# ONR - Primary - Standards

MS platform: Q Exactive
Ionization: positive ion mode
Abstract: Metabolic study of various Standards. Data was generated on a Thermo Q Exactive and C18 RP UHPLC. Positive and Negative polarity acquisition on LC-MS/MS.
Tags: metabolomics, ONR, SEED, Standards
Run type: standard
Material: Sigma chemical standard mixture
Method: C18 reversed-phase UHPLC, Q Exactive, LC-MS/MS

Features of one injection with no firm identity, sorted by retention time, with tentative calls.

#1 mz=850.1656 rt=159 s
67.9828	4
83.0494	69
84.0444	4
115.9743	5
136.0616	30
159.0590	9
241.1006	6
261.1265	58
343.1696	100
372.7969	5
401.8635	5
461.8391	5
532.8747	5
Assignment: Likely formula C26H42N7O17P3S ([M+H]+, ion C26H43N7O17P3S+). Likely class: Fatty Acyls.
Chance of each structure for C26H42N7O17P3S [M+H]+: 3-methylcrotonyl-coa, CC(C)=CC(=O)SCCNC(=O)CCNC(=O)C(O)C(C)(C)COP(=O)(O)OP(=O)(O)OCC1OC(n2cnc3c(N)ncnc32)C(O)C1OP(=O)(O)O: 30%; methylcrotonyl-CoA, CC=C(C)C(=O)SCCNC(=O)CCNC(=O)C(O)C(C)(C)COP(=O)(O)OP(=O)(O)OCC1OC(n2cnc3c(N)ncnc32)C(O)C1OP(=O)(O)O: 14%; pentenoyl-CoA, CCC=CC(=O)SCCNC(=O)CCNC(=O)C(O)C(C)(C)COP(=O)(O)OP(=O)(O)OCC1OC(n2cnc3c(N)ncnc32)C(O)C1OP(=O)(O)O: 4%; none of these: 52%
Annotated peaks: 83.0494 = C5H7O+; 84.0444 = C4H6NO+; 136.0616 = C5H6N5+; 159.0590 = C6H11N2OS+; 532.8747 = C12H8O16P3S+

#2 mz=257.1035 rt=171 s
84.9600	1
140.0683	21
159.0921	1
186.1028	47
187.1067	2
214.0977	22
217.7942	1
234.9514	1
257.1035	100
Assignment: Likely Lumiflavin, Cc1cc2nc3c(O)nc(=O)nc-3n(C)c2cc1C (C13H12N4O2, [M+H]+). Likely class: Pteridines and derivatives.
Chance of each structure for C13H12N4O2 [M+H]+: Lumiflavin, Cc1cc2nc3c(O)nc(=O)nc-3n(C)c2cc1C: 81%; none of these: 19%
Annotated peaks: 140.0683 = C5H8N4O+•; 186.1028 = C11H12N3+ loss of C2HNO2; 214.0977 = C12H12N3O+ loss of HNCO; 257.1035 = precursor

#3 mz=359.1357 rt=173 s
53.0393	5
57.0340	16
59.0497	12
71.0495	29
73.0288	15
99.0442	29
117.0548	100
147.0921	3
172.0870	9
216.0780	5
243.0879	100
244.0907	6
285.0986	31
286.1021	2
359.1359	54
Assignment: [M+H]+ of C17H18N4O5; a weak lead is CC(=O)C(O)C(O)Cn1c2nc(=O)[nH]c(=O)c-2nc2cc(C)c(C)cc21 or something close to it.
Chance of each structure: CC(=O)C(O)C(O)Cn1c2nc(=O)[nH]c(=O)c-2nc2cc(C)c(C)cc21 as [M+H]+: 17%; Cc1cc2nc3c(=O)[nH]c(=O)nc-3n(CC3OCC(O)C3O)c2cc1C as [M+H]+: 15%; Riboflavin, Cc1cc2nc3c(=O)[nH]c(=O)nc-3n(CC(O)C(O)C(O)CO)c2cc1C as [M+H-H2O]+: 5%; Cc1cc2nc3c(=O)[nH]c(=O)nc-3n(CC(O)C3COCO3)c2cc1C as [M+H]+: 4%; none of these: 59%
Annotated peaks: 53.0393 = C4H5+; 57.0340 = C3H5O+; 59.0497 = C3H7O+; 71.0495 = C4H7O+; 73.0288 = C3H5O2+; 99.0442 = C5H7O2+; 117.0548 = C5H9O3+; 172.0870 = C10H10N3+; 243.0879 = C12H11N4O2+; 285.0986 = C14H13N4O3+ loss of C3H6O2; 359.1359 = precursor

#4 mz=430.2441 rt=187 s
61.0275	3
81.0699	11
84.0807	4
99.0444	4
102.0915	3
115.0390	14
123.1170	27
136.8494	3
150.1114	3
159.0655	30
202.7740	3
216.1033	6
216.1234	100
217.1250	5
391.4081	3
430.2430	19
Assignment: Likely COC(=O)CCC(=O)OCCN1C(C)(C)CC(OC(=O)CCC(=O)OC)CC1(C)C (C21H35NO8, [M+H]+).
Chance of each structure for C21H35NO8 [M+H]+: COC(=O)CCC(=O)OCCN1C(C)(C)CC(OC(=O)CCC(=O)OC)CC1(C)C: 77%; none of these: 23%
Annotated peaks: 81.0699 = C6H9+; 84.0807 = C5H10N+ tetrahydropyridinium (piperidine type); 99.0444 = C5H7O2+; 115.0390 = C5H7O3+ (piece *C(=O)CCC(=O)OC); 123.1170 = C9H15+; 159.0655 = C7H11O4+ (piece *CCOC(=O)CCC(=O)OC); 216.1234 = C10H18NO4+; 430.2430 = precursor

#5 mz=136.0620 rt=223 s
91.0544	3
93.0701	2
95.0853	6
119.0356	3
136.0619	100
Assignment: Ion formula probably C5H6N5+.

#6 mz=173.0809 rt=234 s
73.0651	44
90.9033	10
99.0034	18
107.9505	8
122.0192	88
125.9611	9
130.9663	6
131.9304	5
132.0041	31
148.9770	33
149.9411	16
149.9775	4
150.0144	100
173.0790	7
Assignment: Ion formula probably C8H13O4+. This spectrum alone may not be enough to confirm it. Much of the strong signal is not assigned to this ion.

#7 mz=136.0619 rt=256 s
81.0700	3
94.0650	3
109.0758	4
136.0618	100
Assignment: Ion formula probably C5H6N5+.

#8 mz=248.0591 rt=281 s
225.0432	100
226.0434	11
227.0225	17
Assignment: Likely siloxane background ion.

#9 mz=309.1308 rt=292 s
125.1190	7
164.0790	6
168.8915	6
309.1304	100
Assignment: Ion formula probably C14H22NaO6+. Another ion of the same compound would help confirm this.

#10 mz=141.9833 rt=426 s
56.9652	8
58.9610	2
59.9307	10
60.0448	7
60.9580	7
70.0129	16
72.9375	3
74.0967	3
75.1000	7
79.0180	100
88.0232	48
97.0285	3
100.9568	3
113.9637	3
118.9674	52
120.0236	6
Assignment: Formula: undetermined. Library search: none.

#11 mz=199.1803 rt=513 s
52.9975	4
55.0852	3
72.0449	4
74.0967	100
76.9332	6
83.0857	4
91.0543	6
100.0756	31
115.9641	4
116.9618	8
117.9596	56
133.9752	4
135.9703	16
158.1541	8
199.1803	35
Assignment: Likely formula C11H22N2O ([M+H]+, ion C11H23N2O+). Likely class: Organic carbonic acids and derivatives.
Chance of each structure for C11H22N2O [M+H]+: 3-cyclohexyl-1,1-diethylurea, CCN(CC)C(=O)NC1CCCCC1: 49%; none of these: 51%
Annotated peaks: 74.0967 = C4H12N+; 91.0543 = C7H7+; 100.0756 = C5H10NO+ loss of C6H13N; 158.1541 = C9H20NO+ loss of C2H3N; 199.1803 = precursor

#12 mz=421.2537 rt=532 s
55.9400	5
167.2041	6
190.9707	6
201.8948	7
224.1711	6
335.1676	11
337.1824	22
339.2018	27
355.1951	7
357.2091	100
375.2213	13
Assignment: Formula candidates: C23H35ClFN4+ (score 0.99, explains 32%). If right, neutral C23H34ClFN4, [M+H]+. Under C23H35ClFN4+: fragment formulas: 357.2091 C22H30ClN2+, 335.1676 C19H25ClFN2+. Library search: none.

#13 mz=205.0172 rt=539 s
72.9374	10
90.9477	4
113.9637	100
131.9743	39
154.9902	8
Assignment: Likely inorganic or metal-containing ion.

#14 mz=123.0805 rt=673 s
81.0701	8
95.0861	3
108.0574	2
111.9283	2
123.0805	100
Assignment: Likely formula C8H10O ([M+H]+, ion C8H11O+).
Annotated peaks: 81.0701 = C6H9+ loss of C2H2O; 95.0861 = C7H11+ loss of CO; 108.0574 = C7H8O+•; 123.0805 = precursor

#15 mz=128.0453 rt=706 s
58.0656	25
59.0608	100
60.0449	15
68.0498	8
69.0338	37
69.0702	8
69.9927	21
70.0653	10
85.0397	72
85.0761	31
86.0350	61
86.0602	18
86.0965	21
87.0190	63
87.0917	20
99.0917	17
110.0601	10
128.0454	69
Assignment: Ion formula probably C4H6N3O2+.

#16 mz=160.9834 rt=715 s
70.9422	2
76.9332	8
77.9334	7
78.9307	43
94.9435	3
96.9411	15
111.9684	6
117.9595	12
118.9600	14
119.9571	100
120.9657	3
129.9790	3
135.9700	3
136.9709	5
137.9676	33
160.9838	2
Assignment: Likely inorganic or metal-containing ion.

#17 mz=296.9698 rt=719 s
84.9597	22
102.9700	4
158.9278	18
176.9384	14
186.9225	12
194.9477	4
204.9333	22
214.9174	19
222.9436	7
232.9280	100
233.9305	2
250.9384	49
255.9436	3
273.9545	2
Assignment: Likely inorganic or metal-containing ion.

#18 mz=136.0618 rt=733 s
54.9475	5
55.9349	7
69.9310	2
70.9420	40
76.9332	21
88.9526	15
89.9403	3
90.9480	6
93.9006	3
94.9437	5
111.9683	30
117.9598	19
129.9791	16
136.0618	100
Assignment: Likely inorganic or metal-containing ion.
